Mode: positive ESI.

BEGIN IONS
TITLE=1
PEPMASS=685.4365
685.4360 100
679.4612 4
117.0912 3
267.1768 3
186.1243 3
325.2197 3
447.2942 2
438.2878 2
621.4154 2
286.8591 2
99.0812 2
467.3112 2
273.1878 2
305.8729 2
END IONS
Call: Best ion formula, uncertain: C42H63NaO4P+. This ion alone may not settle the call. It comes off at 617 s.

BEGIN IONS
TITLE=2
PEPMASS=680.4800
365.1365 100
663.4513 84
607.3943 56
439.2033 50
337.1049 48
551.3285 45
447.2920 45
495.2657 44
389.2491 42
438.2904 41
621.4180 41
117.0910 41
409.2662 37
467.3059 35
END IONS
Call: Best ion formula, uncertain: C42H67NO4P+. It comes off at 618 s.

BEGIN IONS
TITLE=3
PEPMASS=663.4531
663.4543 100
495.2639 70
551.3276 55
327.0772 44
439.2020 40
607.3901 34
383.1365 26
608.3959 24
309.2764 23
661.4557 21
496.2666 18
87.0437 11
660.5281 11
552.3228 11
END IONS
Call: Likely Tris(2,4-di-tert-butylphenyl)phosphate, CC(C)(C)c1ccc(OP(=O)(Oc2ccc(C(C)(C)C)cc2C(C)(C)C)Oc2ccc(C(C)(C)C)cc2C(C)(C)C)c(C(C)(C)C)c1 (C42H63O4P, [M+H]+). Likely class: Organic phosphoric acids and derivatives. Estimated probability 0.77. It comes off at 618 s.
Annotated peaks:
  327.0772: C18H16O4P+
  439.2020: C26H32O4P+
  495.2639: C30H40O4P+
  551.3276: C34H48O4P+
  607.3901: C38H56O4P+ (C4H8 lost)
  608.3959: C38H57O4P+•
  663.4543: C42H64O4P+ precursor
Candidates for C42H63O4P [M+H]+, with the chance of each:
  77% Tris(2,4-di-tert-butylphenyl)phosphate, CC(C)(C)c1ccc(OP(=O)(Oc2ccc(C(C)(C)C)cc2C(C)(C)C)Oc2ccc(C(C)(C)C)cc2C(C)(C)C)c(C(C)(C)C)c1
  23% something else

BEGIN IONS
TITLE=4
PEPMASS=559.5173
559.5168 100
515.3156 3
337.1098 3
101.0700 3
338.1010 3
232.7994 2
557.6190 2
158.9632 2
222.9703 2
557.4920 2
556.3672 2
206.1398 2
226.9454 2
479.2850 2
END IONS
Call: Ion formula C34H68N2NaO2+; adduct and structure open. This ion alone may not settle the call. It comes off at 624 s.

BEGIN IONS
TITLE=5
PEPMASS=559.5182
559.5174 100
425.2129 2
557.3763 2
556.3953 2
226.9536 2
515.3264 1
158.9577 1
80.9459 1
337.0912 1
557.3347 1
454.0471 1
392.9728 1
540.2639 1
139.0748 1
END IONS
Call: Ion formula C34H68N2NaO2+; adduct and structure open. This ion alone may not settle the call. It comes off at 624 s.

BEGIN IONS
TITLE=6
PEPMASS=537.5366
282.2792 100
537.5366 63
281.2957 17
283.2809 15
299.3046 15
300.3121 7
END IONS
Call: Tentatively N-[2-(hexadecanoylamino)ethyl]hexadecanamide, CCCCCCCCCCCCCCCC(=O)NCCNC(=O)CCCCCCCCCCCCCCC or a related isomer (C34H68N2O2, [M+H]+). Likely class: Fatty Acyls. Estimated probability 0.67. It comes off at 625 s.
Annotated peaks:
  281.2957: C18H37N2+
  282.2792: C18H36NO+
  299.3046: C18H39N2O+
  537.5366: C34H69N2O2+ precursor
Candidates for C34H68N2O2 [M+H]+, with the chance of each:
  67% N-[2-(hexadecanoylamino)ethyl]hexadecanamide, CCCCCCCCCCCCCCCC(=O)NCCNC(=O)CCCCCCCCCCCCCCC
  33% something else

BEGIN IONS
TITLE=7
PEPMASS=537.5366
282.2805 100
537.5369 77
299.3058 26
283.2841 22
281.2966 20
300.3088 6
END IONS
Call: Ion formula C34H69N2O2+; adduct and structure open. A better scan would help confirm this. It comes off at 626 s.

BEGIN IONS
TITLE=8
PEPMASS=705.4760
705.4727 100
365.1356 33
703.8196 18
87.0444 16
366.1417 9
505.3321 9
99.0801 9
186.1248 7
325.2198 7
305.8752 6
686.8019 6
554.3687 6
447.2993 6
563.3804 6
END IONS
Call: By mass alone: 87.0444 C4H7O2+. No confident formula. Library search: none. It comes off at 626 s.

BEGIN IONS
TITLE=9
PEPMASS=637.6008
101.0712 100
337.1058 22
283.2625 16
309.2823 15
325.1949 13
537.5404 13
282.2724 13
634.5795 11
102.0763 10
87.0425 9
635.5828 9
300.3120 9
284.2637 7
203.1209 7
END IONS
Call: Likely inorganic or metal-containing ion. A better scan would help confirm this. Estimated probability 0.77. It comes off at 627 s.

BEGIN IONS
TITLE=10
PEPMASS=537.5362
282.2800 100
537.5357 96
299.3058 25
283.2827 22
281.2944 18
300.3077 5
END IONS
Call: Tentatively N-[2-(hexadecanoylamino)ethyl]hexadecanamide, CCCCCCCCCCCCCCCC(=O)NCCNC(=O)CCCCCCCCCCCCCCC or a related isomer (C34H68N2O2, [M+H]+). Likely class: Fatty Acyls. Estimated probability 0.68. It comes off at 627 s.
Annotated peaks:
  281.2944: C18H37N2+
  282.2800: C18H36NO+
  299.3058: C18H39N2O+
  537.5357: C34H69N2O2+ precursor
Candidates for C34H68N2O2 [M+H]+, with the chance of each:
  68% N-[2-(hexadecanoylamino)ethyl]hexadecanamide, CCCCCCCCCCCCCCCC(=O)NCCNC(=O)CCCCCCCCCCCCCCC
  32% something else

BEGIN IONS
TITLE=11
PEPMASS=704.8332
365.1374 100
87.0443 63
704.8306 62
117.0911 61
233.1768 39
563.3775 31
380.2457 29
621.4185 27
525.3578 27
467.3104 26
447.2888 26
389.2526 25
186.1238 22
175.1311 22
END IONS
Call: By mass alone: 117.0911 C6H13O2+, 87.0443 C4H7O2+. No confident formula. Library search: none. It comes off at 629 s.

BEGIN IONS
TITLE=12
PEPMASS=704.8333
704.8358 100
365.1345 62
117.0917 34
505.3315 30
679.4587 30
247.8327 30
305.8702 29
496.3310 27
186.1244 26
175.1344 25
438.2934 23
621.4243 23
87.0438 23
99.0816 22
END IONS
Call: By mass alone: 117.0917 C6H13O2+, 87.0438 C4H7O2+. No confident formula. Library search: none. It comes off at 631 s.

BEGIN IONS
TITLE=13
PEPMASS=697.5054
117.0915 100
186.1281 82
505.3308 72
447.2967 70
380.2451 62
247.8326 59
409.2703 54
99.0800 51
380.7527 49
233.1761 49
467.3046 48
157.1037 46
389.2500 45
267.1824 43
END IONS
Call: By mass alone: 117.0915 C6H13O2+. No confident formula. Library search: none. It comes off at 633 s.

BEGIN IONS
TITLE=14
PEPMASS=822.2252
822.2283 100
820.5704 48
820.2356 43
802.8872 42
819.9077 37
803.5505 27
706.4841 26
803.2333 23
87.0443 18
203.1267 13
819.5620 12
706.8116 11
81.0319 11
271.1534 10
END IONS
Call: By mass alone: 87.0443 C4H7O2+. No confident formula. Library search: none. It comes off at 634 s.

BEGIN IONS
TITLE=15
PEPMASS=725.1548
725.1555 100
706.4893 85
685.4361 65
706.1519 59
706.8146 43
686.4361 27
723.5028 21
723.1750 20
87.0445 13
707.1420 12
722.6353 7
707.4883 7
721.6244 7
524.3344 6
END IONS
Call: Mass differences fit H2O to 707.1420. By mass alone: 87.0445 C4H7O2+. No confident formula. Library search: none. It comes off at 637 s.

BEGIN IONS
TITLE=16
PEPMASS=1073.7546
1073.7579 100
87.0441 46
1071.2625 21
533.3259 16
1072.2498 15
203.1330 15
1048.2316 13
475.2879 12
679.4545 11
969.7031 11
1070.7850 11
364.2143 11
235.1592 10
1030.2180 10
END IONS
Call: By mass alone: 87.0441 C4H7O2+. No confident formula. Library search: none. It comes off at 644 s.

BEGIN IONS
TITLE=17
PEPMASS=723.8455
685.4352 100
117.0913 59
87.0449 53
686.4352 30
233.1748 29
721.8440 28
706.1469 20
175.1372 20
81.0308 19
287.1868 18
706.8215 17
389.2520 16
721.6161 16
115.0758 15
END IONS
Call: By mass alone: 117.0913 C6H13O2+, 115.0758 C6H11O2+. No confident formula. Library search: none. It comes off at 644 s.

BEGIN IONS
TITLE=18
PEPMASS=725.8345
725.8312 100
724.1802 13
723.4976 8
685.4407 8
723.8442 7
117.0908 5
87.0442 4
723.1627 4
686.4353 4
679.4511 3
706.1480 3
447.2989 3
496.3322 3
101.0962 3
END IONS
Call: By mass alone: 101.0962 C6H13O+, 87.0442 C4H7O2+. No confident formula. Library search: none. It comes off at 646 s.

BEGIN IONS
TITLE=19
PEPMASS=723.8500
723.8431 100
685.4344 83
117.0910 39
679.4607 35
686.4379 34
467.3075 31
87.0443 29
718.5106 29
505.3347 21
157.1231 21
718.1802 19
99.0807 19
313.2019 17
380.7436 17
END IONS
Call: By mass alone: 117.0910 C6H13O2+, 99.0807 C6H11O+, 87.0443 C4H7O2+. No confident formula. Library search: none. It comes off at 646 s.

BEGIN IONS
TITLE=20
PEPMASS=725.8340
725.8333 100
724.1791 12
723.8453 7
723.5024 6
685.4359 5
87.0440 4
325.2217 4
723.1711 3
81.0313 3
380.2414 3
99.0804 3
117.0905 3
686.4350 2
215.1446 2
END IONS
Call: By mass alone: 99.0804 C6H11O+, 87.0440 C4H7O2+. No confident formula. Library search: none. It comes off at 647 s.

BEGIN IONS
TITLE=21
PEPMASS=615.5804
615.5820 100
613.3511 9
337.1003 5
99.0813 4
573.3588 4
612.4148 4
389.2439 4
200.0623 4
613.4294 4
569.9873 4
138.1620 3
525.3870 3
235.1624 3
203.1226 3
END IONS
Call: Best ion formula, uncertain: C38H76N2NaO2+. This ion alone may not settle the call. It comes off at 647 s.

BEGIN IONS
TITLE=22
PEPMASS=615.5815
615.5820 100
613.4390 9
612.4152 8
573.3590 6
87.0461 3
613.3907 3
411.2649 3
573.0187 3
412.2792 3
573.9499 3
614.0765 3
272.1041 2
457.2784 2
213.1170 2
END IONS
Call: Best ion formula, uncertain: C38H76N2NaO2+. This ion alone may not settle the call. It comes off at 648 s.

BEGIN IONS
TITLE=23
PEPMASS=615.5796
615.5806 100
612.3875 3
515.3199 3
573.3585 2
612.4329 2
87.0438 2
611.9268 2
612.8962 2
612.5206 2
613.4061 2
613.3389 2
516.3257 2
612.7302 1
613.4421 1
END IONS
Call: Best ion formula, uncertain: C38H76N2NaO2+. This ion alone may not settle the call. It comes off at 649 s.

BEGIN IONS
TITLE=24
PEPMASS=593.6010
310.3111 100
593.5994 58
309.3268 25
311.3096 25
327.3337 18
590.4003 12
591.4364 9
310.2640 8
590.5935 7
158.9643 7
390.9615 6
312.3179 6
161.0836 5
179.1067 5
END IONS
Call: Tentatively CCCCCCCCCCCCCCCCCC(=O)NCCNC(=O)CCCCCCCCCCCCCCCCC or a related isomer (C38H76N2O2, [M+H]+). A better scan would help confirm this. Estimated probability 0.61. It comes off at 649 s.
Annotated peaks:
  179.1067: C11H15O2+
  309.3268: C20H41N2+
  310.3111: C20H40NO+
  593.5994: C38H77N2O2+ precursor
Candidates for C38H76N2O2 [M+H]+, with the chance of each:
  61% CCCCCCCCCCCCCCCCCC(=O)NCCNC(=O)CCCCCCCCCCCCCCCCC
  5% CC(C)CCCCCCCCCCCCCCC(=O)NCCNC(=O)CCCCCCCCCCCCCCC(C)C
  34% something else

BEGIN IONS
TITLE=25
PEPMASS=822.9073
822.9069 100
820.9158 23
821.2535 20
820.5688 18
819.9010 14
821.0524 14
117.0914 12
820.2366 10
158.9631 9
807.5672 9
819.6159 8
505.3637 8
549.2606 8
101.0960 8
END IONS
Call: By mass alone: 117.0914 C6H13O2+, 101.0960 C6H13O+. No confident formula. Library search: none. It comes off at 650 s.

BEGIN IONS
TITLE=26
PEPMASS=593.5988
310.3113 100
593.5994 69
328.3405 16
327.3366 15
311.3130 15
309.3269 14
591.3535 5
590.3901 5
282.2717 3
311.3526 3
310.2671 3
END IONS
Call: Tentatively CCCCCCCCCCCCCCCCCC(=O)NCCNC(=O)CCCCCCCCCCCCCCCCC or a related isomer (C38H76N2O2, [M+H]+). A better scan would help confirm this. Estimated probability 0.66. It comes off at 651 s.
Annotated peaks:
  309.3269: C20H41N2+
  310.3113: C20H40NO+
  327.3366: C20H43N2O+
  593.5994: C38H77N2O2+ precursor
Candidates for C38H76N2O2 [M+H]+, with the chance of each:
  66% CCCCCCCCCCCCCCCCCC(=O)NCCNC(=O)CCCCCCCCCCCCCCCCC
  6% CC(C)CCCCCCCCCCCCCCC(=O)NCCNC(=O)CCCCCCCCCCCCCCC(C)C
  28% something else

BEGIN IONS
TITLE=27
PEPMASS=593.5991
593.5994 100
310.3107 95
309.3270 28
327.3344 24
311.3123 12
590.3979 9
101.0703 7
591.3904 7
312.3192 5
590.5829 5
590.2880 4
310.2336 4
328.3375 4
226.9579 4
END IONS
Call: Tentatively CCCCCCCCCCCCCCCCCC(=O)NCCNC(=O)CCCCCCCCCCCCCCCCC or a related isomer (C38H76N2O2, [M+H]+). A better scan would help confirm this. Estimated probability 0.62. It comes off at 652 s.
Annotated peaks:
  101.0703: C4H9N2O+
  309.3270: C20H41N2+
  310.3107: C20H40NO+
  593.5994: C38H77N2O2+ precursor
Candidates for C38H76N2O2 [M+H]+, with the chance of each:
  62% CCCCCCCCCCCCCCCCCC(=O)NCCNC(=O)CCCCCCCCCCCCCCCCC
  7% CC(C)CCCCCCCCCCCCCCC(=O)NCCNC(=O)CCCCCCCCCCCCCCC(C)C
  31% something else

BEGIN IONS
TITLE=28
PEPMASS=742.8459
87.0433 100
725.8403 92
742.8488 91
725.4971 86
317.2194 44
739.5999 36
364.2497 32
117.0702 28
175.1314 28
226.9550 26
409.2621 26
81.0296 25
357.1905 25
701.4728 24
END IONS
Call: By mass alone: 117.0702 C9H9+, 87.0433 C4H7O2+. No confident formula. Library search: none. It comes off at 655 s.

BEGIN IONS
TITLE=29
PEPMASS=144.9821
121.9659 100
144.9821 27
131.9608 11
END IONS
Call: Likely inorganic or metal-containing ion. Estimated probability 0.80. It comes off at 661 s.

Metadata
Species: Homo sapiens
Mass spectrometer: maXis
Material: feces
Data set: Danone fermentation study
